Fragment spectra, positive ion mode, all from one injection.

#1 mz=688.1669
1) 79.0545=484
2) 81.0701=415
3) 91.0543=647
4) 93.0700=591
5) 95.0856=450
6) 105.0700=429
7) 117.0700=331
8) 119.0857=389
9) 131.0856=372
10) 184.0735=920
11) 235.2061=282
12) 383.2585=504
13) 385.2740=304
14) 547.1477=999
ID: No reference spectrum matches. Ranked ion formulas (unconfirmed): C35H30NO14+ 0.41. Mass differences fit C2H8NO4P to 547.1477. Low-mass fragments fit 131.0856 C10H11+, 119.0857 C9H11+, 117.0700 C9H9+, 105.0700 C8H9+, 95.0856 C7H11+, 93.0700 C7H9+, 91.0543 C7H7+, 81.0701 C6H9+, 79.0545 C6H7+. tR 10.2 min.

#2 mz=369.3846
1) 324.3263=999 [C21H42NO+ (loss of C2H7N)]
2) 369.3856=574 [precursor]
ID: Tentatively Stearamidopropyl dimethylamine, CCCCCCCCCCCCCCCCCC(=O)NCCCN(C)C or a related isomer (C23H48N2O, [M+H]+). Class: Fatty Acyls. tR 10.5 min.
Candidates for C23H48N2O [M+H]+, with the chance of each: 0.48 Stearamidopropyl dimethylamine, CCCCCCCCCCCCCCCCCC(=O)NCCCN(C)C; 0.52 other

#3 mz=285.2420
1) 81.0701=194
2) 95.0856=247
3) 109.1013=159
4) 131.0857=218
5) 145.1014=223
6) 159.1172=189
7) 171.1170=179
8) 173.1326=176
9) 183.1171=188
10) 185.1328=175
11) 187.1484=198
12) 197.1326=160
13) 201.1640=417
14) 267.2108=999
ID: Ion formula C17H33O3+; adduct and structure open. This scan alone may not settle the call. tR 10.1 min.

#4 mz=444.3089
1) 83.0859=197 [C6H11+]
2) 91.0541=63 [C7H7+]
3) 95.0857=82 [C7H11+]
4) 101.0961=273 [C6H13O+]
5) 121.1012=66 [C9H13+]
6) 123.0807=75 [C8H11O+]
7) 123.1166=76 [C9H15+]
8) 135.1163=64 [C10H15+]
9) 143.0109=109 [C2H8O5P+]
10) 184.0737=222 [C5H15NO4P+]
11) 199.0733=999 [C6H16O5P+]
12) 299.1616=750 [C12H28O6P+ (loss of C8H19NO)]
13) 399.2523=399 [C18H40O7P+ (loss of C2H7N)]
14) 409.1542=109
ID: Tentative composition C20H47NO7P+. tR 10.5 min.

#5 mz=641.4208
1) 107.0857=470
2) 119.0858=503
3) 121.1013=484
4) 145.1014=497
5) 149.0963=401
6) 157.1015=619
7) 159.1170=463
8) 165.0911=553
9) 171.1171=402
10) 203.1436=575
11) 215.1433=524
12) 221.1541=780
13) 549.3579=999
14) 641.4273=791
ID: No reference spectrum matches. Ranked ion formulas (unconfirmed): C42H57O5+ 0.66. Top candidate: [M+H]+ of C42H56O5. Under C42H57O5+: fragments: 549.3579 C35H49O5+, 221.1541 C14H21O2+, 215.1433 C15H19O+, 203.1436 C14H19O+, 171.1171 C13H15+, 165.0911 C10H13O2+, 159.1170 C12H15+, 157.1015 C12H13+, 149.0963 C10H13O+, 145.1014 C11H13+, 121.1013 C9H13+, 119.0858 C9H11+, 107.0857 C8H11+. tR 10.3 min.

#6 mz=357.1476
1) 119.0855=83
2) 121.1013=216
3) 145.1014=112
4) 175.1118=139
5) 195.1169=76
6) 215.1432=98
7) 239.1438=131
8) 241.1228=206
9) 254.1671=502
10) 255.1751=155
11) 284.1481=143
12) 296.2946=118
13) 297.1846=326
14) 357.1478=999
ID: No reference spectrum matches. No confident formula. Low-mass fragments fit 145.1014 C11H13+, 121.1013 C9H13+, 119.0855 C9H11+. tR 10.6 min.

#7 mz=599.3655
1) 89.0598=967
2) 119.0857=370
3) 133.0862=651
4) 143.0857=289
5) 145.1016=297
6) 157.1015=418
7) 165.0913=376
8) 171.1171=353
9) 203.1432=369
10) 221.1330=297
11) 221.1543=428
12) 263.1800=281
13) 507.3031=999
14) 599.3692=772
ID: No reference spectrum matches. Ranked ion formulas (unconfirmed): C29H51N4O9+ 0.23. Low-mass fragments fit 171.1171 C13H15+, 157.1015 C12H13+, 145.1016 C11H13+, 143.0857 C11H11+, 133.0862 C6H13O3+, 119.0857 C9H11+, 89.0598 C4H9O2+. tR 10.3 min.

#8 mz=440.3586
1) 81.0703=232 [C6H9+]
2) 89.0599=999 [C4H9O2+]
3) 95.0493=326 [C6H7O+]
4) 111.0806=267 [C7H11O+]
5) 123.0803=370 [C8H11O+]
6) 133.0862=633 [C6H13O3+]
7) 151.0756=267 [C9H11O2+]
8) 207.1385=308 [C13H19O2+]
9) 208.1420=220
10) 231.1384=203
11) 283.1749=389 [C12H27O7+ (loss of C10H23N)]
12) 357.1482=299
13) 358.1505=981
14) 408.2618=665
ID: Ion C22H50NO7+, likely [M+NH4]+ of C22H46O7; structure open. tR 10.4 min.
Candidates for C22H46O7 [M+NH4]+, with the chance of each: 0.38 CCCCCCCCCCOCCOCCOCCOCCOCCOCCO; 0.62 other

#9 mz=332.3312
1) 91.0544=415 [C7H7+]
2) 240.2689=251 [C16H34N+ (loss of C7H8)]
3) 332.3314=999 [precursor]
ID: Tentatively Benzyl-dimethyl-tetradecylammonium, CCCCCCCCCCCCCC[N+](C)(C)Cc1ccccc1 or a related isomer (C23H42N, [M]+). tR 10.6 min.
Candidates, with the chance of each: 0.60 Benzyl-dimethyl-tetradecylammonium, CCCCCCCCCCCCCC[N+](C)(C)Cc1ccccc1 as [M]+; 0.03 Piptamine(antibiotic), CCCCCCCCCCCCCCCN(C)Cc1ccccc1 as [M+H]+; 0.03 N-benzylhexadecan-1-amine, CCCCCCCCCCCCCCCCNCc1ccccc1 as [M+H]+; 0.34 other

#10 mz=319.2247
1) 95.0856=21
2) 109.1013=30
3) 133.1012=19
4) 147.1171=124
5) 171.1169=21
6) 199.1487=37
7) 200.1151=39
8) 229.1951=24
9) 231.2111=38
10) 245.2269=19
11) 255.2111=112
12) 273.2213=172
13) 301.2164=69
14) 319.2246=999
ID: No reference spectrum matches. No confident formula. Low-mass fragments fit 109.1013 C8H13+, 95.0856 C7H11+. tR 10.3 min.

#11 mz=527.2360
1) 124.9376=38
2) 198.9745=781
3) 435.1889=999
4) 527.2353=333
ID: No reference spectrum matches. Ranked ion formulas (unconfirmed): C26H36N2NaO8+ 0.34. tR 10.5 min.

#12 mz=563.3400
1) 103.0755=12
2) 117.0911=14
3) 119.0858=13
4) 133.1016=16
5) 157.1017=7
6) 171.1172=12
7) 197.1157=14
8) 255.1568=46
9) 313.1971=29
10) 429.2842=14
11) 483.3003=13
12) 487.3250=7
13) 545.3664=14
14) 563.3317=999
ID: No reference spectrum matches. No confident formula. Low-mass fragments fit 171.1172 C13H15+, 157.1017 C12H13+, 133.1016 C10H13+, 119.0858 C9H11+, 117.0911 C6H13O2+, 103.0755 C5H11O2+. tR 10.5 min.

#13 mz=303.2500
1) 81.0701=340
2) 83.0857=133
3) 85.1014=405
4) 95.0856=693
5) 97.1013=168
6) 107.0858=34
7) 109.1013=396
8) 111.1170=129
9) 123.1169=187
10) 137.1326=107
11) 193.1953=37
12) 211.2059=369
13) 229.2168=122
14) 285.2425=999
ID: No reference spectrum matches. No confident formula. Low-mass fragments fit 97.1013 C7H13+, 95.0856 C7H11+, 85.1014 C6H13+, 83.0857 C6H11+, 81.0701 C6H9+. tR 10.1 min.

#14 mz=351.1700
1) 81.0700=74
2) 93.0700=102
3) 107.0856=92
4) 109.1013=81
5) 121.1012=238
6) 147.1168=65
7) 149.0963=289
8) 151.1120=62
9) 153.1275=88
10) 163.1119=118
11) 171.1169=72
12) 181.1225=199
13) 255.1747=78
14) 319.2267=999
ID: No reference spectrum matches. No confident formula. Low-mass fragments fit 171.1169 C13H15+, 153.1275 C10H17O+, 151.1120 C10H15O+, 149.0963 C10H13O+, 147.1168 C11H15+, 121.1012 C9H13+, 109.1013 C8H13+, 107.0856 C8H11+, 93.0700 C7H9+, 81.0700 C6H9+. tR 10.6 min.

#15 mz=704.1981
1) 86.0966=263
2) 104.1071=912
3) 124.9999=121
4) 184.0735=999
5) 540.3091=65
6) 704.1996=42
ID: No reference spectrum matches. No confident formula. Low-mass fragments fit 104.1071 C5H14NO+, 86.0966 C5H12N+. tR 10.1 min.

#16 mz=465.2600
1) 81.0701=64 [C6H9+]
2) 83.0858=179 [C6H11+]
3) 93.0700=37
4) 95.0856=55 [C7H11+]
5) 97.1013=167 [C7H13+]
6) 98.9843=250 [H4O4P+]
7) 111.1169=59 [C8H15+]
8) 121.1013=74 [C9H13+]
9) 135.1169=56 [C10H15+]
10) 137.0000=54 [C3H6O4P+]
11) 155.0106=591 [C3H8O5P+]
12) 237.2216=82 [C16H29O+]
13) 311.2578=999 [C19H35O3+ (loss of C3H7O5P)]
14) 447.2513=153 [C22H40O7P+ (loss of H2O)]
ID: Tentative composition C22H42O8P+. tR 10.5 min.

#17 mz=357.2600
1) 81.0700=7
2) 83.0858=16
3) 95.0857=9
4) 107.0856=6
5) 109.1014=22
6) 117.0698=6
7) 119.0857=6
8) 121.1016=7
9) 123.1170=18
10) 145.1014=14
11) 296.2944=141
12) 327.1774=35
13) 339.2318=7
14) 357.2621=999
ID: Tentative composition C18H38NaO5+. tR 10.4 min.

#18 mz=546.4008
1) 85.1014=195 [C6H13+]
2) 87.0443=105 [C4H7O2+]
3) 89.0599=999
4) 121.0650=367 [C8H9O+]
5) 133.0861=659
6) 147.0806=105 [C10H11O+]
7) 165.0913=221 [C10H13O2+]
8) 177.1125=185
9) 209.1175=132 [C12H17O3+]
10) 247.2059=255 [C17H27O+]
11) 291.2317=400 [C19H31O2+]
12) 335.2585=106
13) 403.2332=207 [C20H35O8+ (loss of C9H21N)]
14) 529.3752=216 [C29H53O8+ (loss of NH3)]
ID: Tentatively CCCCCCCCCc1ccc(OCCOCCOCCOCCOCCOCCOCCO)cc1 or a related isomer (C29H52O8, [M+NH4]+). Class: Benzene and substituted derivatives. tR 10.7 min.
Candidates for C29H52O8 [M+NH4]+, with the chance of each: 0.22 CCCCCCCCCc1ccc(OCCOCCOCCOCCOCCOCCOCCO)cc1; 0.18 CCCCCCC(C)(C)c1ccc(OCCOCCOCCOCCOCCOCCOCCO)cc1; 0.60 other

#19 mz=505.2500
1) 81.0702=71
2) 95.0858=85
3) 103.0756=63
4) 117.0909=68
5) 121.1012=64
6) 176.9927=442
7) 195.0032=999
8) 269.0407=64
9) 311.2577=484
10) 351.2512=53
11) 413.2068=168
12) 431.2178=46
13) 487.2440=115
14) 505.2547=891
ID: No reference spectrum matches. No confident formula. Low-mass fragments fit 121.1012 C9H13+, 103.0756 C5H11O2+, 95.0858 C7H11+, 81.0702 C6H9+. tR 10.1 min.

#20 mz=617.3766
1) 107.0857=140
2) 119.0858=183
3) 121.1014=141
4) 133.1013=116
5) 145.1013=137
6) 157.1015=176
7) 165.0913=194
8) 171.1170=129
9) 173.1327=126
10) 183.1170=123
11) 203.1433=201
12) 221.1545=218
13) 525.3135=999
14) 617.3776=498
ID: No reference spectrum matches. No confident formula. Low-mass fragments fit 173.1327 C13H17+, 171.1170 C13H15+, 157.1015 C12H13+, 145.1013 C11H13+, 133.1013 C10H13+, 121.1014 C9H13+, 119.0858 C9H11+, 107.0857 C8H11+. tR 10.5 min.

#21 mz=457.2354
1) 98.9843=925 [H4O4P+]
2) 105.0700=201 [C8H9+]
3) 119.0857=224 [C9H11+]
4) 131.0856=343 [C10H11+]
5) 133.1012=229 [C10H13+]
6) 145.1014=314 [C11H13+]
7) 159.1171=323 [C12H15+]
8) 173.0212=314 [C3H10O6P+]
9) 173.1327=286 [C13H17+]
10) 187.1483=353 [C14H19+]
11) 201.1640=480 [C15H21+]
12) 267.2107=786 [C20H27+ (loss of C3H11O7P)]
13) 285.2204=999 [C20H29O+ (loss of C3H9O6P)]
14) 359.2586=581 [C23H35O3+ (loss of H3PO4)]
ID: Tentatively the lipid LPA 20:5 (C23H37O7P, [M+H]+). tR 10.2 min.

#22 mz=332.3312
1) 91.0544=448 [C7H7+]
2) 240.2689=261 [C16H34N+ (loss of C7H8)]
3) 332.3314=999 [precursor]
ID: Benzyl-dimethyl-tetradecylammonium, CCCCCCCCCCCCCC[N+](C)(C)Cc1ccccc1 or a close isomer (C23H42N, [M]+). Class: Benzene and substituted derivatives. tR 10.5 min.
Candidates for C23H42N [M]+, with the chance of each: 0.97 Benzyl-dimethyl-tetradecylammonium, CCCCCCCCCCCCCC[N+](C)(C)Cc1ccccc1; 0.03 other

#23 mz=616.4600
1) 85.1015=184 [C6H13+]
2) 87.0443=106 [C4H7O2+]
3) 89.0599=999 [C4H9O2+]
4) 97.0650=36
5) 101.0599=81 [C5H9O2+]
6) 103.0756=98 [C5H11O2+]
7) 115.0753=69 [C6H11O2+]
8) 117.0911=104 [C6H13O2+]
9) 131.0706=70 [C6H11O3+]
10) 133.0861=604 [C6H13O3+]
11) 177.1128=164 [C8H17O4+]
12) 309.2423=102 [C19H33O3+]
13) 427.1418=191
14) 447.3472=103
ID: Tentatively CCCCCCCCCCOCCOCCOCCOCCOCCOCCOCCOCCOCCOCCO or a related isomer (C30H62O11, [M+NH4]+). Class: Organooxygen compounds. tR 10.3 min.
Candidates for C30H62O11 [M+NH4]+, with the chance of each: 0.58 CCCCCCCCCCOCCOCCOCCOCCOCCOCCOCCOCCOCCOCCO; 0.42 other

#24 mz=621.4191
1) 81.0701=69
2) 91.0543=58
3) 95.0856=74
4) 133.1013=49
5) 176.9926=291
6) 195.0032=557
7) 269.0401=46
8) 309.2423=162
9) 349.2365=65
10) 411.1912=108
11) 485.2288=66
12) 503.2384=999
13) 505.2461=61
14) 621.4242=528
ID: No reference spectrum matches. No confident formula. Low-mass fragments fit 95.0856 C7H11+, 91.0543 C7H7+, 81.0701 C6H9+. tR 10.3 min.

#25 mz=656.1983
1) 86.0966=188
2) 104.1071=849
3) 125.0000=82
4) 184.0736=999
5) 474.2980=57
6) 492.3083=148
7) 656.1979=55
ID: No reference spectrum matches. No confident formula. Low-mass fragments fit 104.1071 C5H14NO+, 86.0966 C5H12N+. tR 10.1 min.

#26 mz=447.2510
1) 81.0701=116 [C6H9+]
2) 83.0857=342 [C6H11+]
3) 95.0856=109 [C7H11+]
4) 97.1014=278 [C7H13+]
5) 98.9843=463 [H4O4P+]
6) 121.1014=133 [C9H13+]
7) 135.1170=90 [C10H15+]
8) 137.0000=889 [C3H6O4P+]
9) 155.0106=816 [C3H8O5P+]
10) 193.0264=182 [C6H10O5P+]
11) 211.0372=114 [C6H12O6P+]
12) 237.2217=155 [C16H29O+]
13) 311.2578=853 [C19H35O3+ (loss of C3H5O4P)]
14) 447.2513=999 [precursor]
ID: Tentative composition C22H40O7P+. Class: Glycerophospholipids. tR 10.5 min.

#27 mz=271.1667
1) 81.0702=245 [C6H9+ (loss of C10H15NaO2)]
2) 83.0859=165 [C6H11+ (loss of C10H13NaO2)]
3) 95.0856=272 [C7H11+ (loss of C9H13NaO2)]
4) 97.1015=153 [C7H13+ (loss of C9H11NaO2)]
5) 99.0806=183 [C6H11O+ (loss of C10H13NaO)]
6) 109.1014=172 [C8H13+ (loss of C8H11NaO2)]
7) 121.1012=260 [C9H13+ (loss of C7H11NaO2)]
8) 123.1170=130 [C9H15+ (loss of C7H9NaO2)]
9) 133.1014=144 [C10H13+ (loss of C6H11NaO2)]
10) 149.0599=519 [C9H9O2+ (loss of C7H15Na)]
11) 159.1174=115 [C12H15+ (loss of C4H9NaO2)]
12) 177.0915=130 [C11H13O2+ (loss of C5H11Na)]
13) 211.1485=112 [C16H19+ (loss of H5NaO2)]
14) 271.1687=999 [precursor]
ID: Tentative composition C16H24NaO2+. Another ion of the same compound would help confirm this. tR 10.3 min.

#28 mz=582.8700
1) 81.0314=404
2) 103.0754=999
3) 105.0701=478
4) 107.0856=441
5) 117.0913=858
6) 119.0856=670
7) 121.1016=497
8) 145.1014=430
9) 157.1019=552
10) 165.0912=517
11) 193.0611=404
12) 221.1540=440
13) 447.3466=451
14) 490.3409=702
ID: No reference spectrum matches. No confident formula. Low-mass fragments fit 157.1019 C12H13+, 145.1014 C11H13+, 121.1016 C9H13+, 119.0856 C9H11+, 117.0913 C6H13O2+, 107.0856 C8H11+, 105.0701 C8H9+, 103.0754 C5H11O2+. tR 10.5 min.

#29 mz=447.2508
1) 81.0701=283 [C6H9+]
2) 85.0286=396 [C4H5O2+]
3) 91.0391=315 [C3H7O3+]
4) 95.0856=412 [C7H11+]
5) 97.0286=400 [C5H5O2+]
6) 98.9843=262 [H4O4P+]
7) 109.1013=222 [C8H13+]
8) 137.0000=446 [C3H6O4P+]
9) 155.0106=577 [C3H8O5P+]
10) 211.2059=265 [C14H27O+]
11) 285.2423=999 [C17H33O3+ (loss of C5H7O4P)]
12) 311.2578=399 [C19H35O3+ (loss of C3H5O4P)]
13) 367.2461=435
14) 447.2446=320
ID: Tentative composition C22H40O7P+. tR 10.1 min.

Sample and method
Species: Pseudo-nitzschia multiseries
Acquired on: Q-Exactive
Sample: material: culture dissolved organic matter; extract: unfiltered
Title: Pseudonitzschia Metabolomes
